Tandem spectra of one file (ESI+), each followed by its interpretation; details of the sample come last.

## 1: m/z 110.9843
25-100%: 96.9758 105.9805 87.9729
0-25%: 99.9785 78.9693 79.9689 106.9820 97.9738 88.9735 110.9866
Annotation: Reads as inorganic or metal-containing ion. Confidence 0.80. RT 364 s.

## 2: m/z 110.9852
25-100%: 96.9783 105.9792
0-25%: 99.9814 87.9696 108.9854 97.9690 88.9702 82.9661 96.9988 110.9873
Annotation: Reads as inorganic or metal-containing ion. Confidence 0.80. RT 366 s.

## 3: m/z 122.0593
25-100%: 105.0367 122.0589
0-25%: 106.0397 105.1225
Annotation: Best ion formula, uncertain: C7H8NO+. RT 371 s.

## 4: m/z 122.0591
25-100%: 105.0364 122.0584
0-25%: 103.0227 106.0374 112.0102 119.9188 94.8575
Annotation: Best ion formula, uncertain: C7H8NO+. A better scan would help confirm this. RT 372 s.

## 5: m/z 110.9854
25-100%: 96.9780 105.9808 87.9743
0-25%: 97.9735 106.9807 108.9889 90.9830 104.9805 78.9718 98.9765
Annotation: Reads as inorganic or metal-containing ion. Confidence 0.80. RT 374 s.

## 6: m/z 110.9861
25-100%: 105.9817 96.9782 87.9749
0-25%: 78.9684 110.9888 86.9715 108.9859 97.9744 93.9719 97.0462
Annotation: Reads as inorganic or metal-containing ion. Confidence 0.80. RT 376 s.

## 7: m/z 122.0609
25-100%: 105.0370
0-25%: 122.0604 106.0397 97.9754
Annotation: The ion is C7H8NO+. RT 382 s.

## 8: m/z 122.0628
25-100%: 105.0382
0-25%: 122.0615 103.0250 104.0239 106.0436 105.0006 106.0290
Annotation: Best ion formula, uncertain: C4H12NOS+. A better scan would help confirm this. RT 393 s.

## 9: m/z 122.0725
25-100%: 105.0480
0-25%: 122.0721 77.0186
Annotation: Best ion formula, uncertain: C5H13ClN+. A better scan would help confirm this. RT 464 s.

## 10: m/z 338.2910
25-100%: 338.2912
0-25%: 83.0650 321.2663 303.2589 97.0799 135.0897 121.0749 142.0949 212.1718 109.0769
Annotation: Fragments with one fitting formula: 109.0769 C6H9N2+. RT 465 s.

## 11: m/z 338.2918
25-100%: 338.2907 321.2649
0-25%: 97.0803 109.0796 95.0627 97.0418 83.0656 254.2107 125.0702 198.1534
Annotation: Losses from the precursor: NH3 to 321.2649. RT 466 s.

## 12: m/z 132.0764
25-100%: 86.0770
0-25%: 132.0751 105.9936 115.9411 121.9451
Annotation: Best ion formula, uncertain: C4H10N3O2+. A better scan would help confirm this. Some main peaks are unassigned, so the spectrum may be mixed. RT 466 s.

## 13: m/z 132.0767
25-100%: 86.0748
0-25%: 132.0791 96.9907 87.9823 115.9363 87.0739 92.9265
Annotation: Ion C4H10N3O2+, likely [M+H]+ of C4H9N3O2; structure open. RT 467 s.

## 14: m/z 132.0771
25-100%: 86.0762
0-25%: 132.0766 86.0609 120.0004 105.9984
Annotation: Best ion formula, uncertain: C4H10N3O2+. A better scan would help confirm this. Some main peaks are unassigned, so the spectrum may be mixed. RT 468 s.

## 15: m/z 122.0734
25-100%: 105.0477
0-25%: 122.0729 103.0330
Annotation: Best ion formula, uncertain: C3H12N3S+. Confidence 0.65. RT 473 s.
Assigned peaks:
- 122.0729 = C3H12N3S+ (precursor)
- 105.0477 = C3H9N2S+

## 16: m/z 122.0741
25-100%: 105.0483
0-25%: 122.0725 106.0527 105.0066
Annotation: Ion C3H12N3S+, likely [M+H]+ of C3H11N3S; structure open. Confidence 0.85. RT 479 s.
Assigned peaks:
- 105.0483 = C3H9N2S+
Candidates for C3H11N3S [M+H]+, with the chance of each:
- 0.07 CS(N)(N)N1CC1
- 0.04 CS(C)(N)C(=N)N
- 0.89 other

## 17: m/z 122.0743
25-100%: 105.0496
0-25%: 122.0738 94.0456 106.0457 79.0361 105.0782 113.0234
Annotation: Best ion formula, uncertain: C3H12N3S+. A better scan would help confirm this. RT 482 s.

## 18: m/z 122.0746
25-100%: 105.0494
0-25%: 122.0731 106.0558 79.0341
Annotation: Best ion formula, uncertain: C3H12N3S+. A better scan would help confirm this. RT 484 s.

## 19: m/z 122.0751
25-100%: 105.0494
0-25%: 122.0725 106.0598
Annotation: Best ion formula, uncertain: C3H12N3S+. A better scan would help confirm this. RT 485 s.

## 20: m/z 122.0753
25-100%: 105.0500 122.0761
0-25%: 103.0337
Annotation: Best ion formula, uncertain: C3H12N3S+. A better scan would help confirm this. RT 488 s.

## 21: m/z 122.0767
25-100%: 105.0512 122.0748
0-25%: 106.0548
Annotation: Best ion formula, uncertain: C5H10F2N+. A better scan would help confirm this. Confidence 0.63. RT 497 s.
Assigned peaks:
- 105.0512 = C5H7F2+

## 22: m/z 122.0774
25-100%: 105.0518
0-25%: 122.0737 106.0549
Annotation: Best ion formula, uncertain: C5H10F2N+. Confidence 0.52. RT 500 s.
Assigned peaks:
- 105.0518 = C5H7F2+

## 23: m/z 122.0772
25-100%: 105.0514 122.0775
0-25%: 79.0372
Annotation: Best ion formula, uncertain: C5H10F2N+. A better scan would help confirm this. Confidence 0.67. RT 502 s.
Assigned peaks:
- 122.0775 = C5H10F2N+ (precursor)
- 105.0514 = C5H7F2+

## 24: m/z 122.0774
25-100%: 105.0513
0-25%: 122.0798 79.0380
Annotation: Best ion formula, uncertain: C5H10F2N+. Confidence 0.71. RT 503 s.
Assigned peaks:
- 105.0513 = C5H7F2+

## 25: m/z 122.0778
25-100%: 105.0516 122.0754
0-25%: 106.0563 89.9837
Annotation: Best ion formula, uncertain: C5H10F2N+. A better scan would help confirm this. Confidence 0.70. RT 503 s.
Assigned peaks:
- 105.0516 = C5H7F2+

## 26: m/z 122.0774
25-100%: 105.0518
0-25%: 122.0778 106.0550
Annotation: Best ion formula, uncertain: C5H10F2N+. A better scan would help confirm this. Confidence 0.68. RT 504 s.
Assigned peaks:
- 122.0778 = C5H10F2N+ (precursor)
- 105.0518 = C5H7F2+

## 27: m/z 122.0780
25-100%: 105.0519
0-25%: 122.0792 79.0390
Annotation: Best ion formula, uncertain: C5H10F2N+. A better scan would help confirm this. Confidence 0.64. RT 510 s.
Assigned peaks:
- 105.0519 = C5H7F2+

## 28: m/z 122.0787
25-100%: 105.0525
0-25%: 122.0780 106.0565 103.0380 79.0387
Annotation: Losses from the precursor: NH3 to 105.0525. RT 514 s.

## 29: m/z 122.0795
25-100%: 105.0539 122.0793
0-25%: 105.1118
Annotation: Best ion formula, uncertain: C4H12NO3+. Confidence 0.89. RT 519 s.
Assigned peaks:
- 105.0539 = C4H9O3+

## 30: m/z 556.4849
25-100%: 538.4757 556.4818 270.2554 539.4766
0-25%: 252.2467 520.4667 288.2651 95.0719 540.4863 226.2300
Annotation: Losses from the precursor: H2O to 538.4757. Ranked ion formulas (unconfirmed): C33H67NO3P+ (58% of fragment height); C35H62N3O2+ (66% of fragment height). RT 524 s.

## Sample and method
Organism listed for the study: Homo sapiens
Acquired on: maXis
Preparation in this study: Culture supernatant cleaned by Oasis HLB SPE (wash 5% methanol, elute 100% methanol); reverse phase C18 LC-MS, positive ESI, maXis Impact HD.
Run details: medium: tryptic soy broth; strain: Bacteroides sp. 3 1 19; extract: SPE, 100% methanol elution; material: culture supernatant; setting: aerobic; method: C18 reverse phase, positive ESI, maXis Impact HD
Dataset: HMP cultures full set
